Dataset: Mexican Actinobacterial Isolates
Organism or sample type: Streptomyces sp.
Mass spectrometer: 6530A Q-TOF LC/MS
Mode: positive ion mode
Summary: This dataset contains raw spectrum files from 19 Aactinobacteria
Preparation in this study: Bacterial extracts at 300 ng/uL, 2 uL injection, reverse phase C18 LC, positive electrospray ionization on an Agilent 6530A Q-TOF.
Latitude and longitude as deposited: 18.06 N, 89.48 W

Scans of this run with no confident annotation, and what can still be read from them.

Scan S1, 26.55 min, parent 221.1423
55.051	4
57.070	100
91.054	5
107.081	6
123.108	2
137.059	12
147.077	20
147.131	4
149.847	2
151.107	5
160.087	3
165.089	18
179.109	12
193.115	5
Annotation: By mass alone: 57.070 C4H9+. Formula candidates: C11H17N4O+ (score 0.11, explains 60%).

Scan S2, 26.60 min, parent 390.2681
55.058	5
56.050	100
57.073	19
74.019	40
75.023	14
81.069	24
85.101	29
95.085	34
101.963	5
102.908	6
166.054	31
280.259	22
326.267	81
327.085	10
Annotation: Ion formula probably C20H40NO4S+. (p = 0.81).
Peaks: 56.050: C3H6N+ | 81.069: C6H9+ | 85.101: C6H13+ | 95.085: C7H11+ | 101.963: C2NO2S+ | 166.054: C5H12NO3S+ | 326.267: C19H36NO3+ (CH4OS lost)

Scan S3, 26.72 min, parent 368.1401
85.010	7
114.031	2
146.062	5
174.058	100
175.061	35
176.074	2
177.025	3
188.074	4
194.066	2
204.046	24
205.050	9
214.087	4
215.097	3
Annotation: Formula candidates: C14H26NO8S+ (score 0.14, explains 98%).

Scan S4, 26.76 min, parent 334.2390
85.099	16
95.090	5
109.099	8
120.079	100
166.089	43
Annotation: Likely formula C20H31NO3 ([M+H]+, ion C20H32NO3+). (p = 0.84).
Peaks: 109.099: C8H13+ | 120.079: C8H10N+

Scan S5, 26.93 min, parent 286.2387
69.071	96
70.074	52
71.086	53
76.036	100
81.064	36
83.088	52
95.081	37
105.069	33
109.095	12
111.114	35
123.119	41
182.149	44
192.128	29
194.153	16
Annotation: Composition C16H32NO3+; not identified further. Some main peaks are unassigned, so the spectrum may be mixed.

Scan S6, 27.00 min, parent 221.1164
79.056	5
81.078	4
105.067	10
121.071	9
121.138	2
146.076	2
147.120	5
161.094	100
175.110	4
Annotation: Composition C13H17O3+; not identified further. This scan alone may not settle the call. (p = 0.98).
Peaks: 161.094: C11H13O+ (C2H4O2 lost)

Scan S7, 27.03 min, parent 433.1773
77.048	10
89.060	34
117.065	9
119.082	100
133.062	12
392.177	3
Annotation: By mass alone: 89.060 C4H9O2+. Possible markers: 89.060 (polyethylene glycol unit). Formula candidates: C25H25N2O5+ (score 0.12, explains 100%).

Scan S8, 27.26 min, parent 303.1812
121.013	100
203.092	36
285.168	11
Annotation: Losses from the precursor: H2O to 285.168. Formula candidates: C16H23N4O2+ (score 0.15, explains 95%).
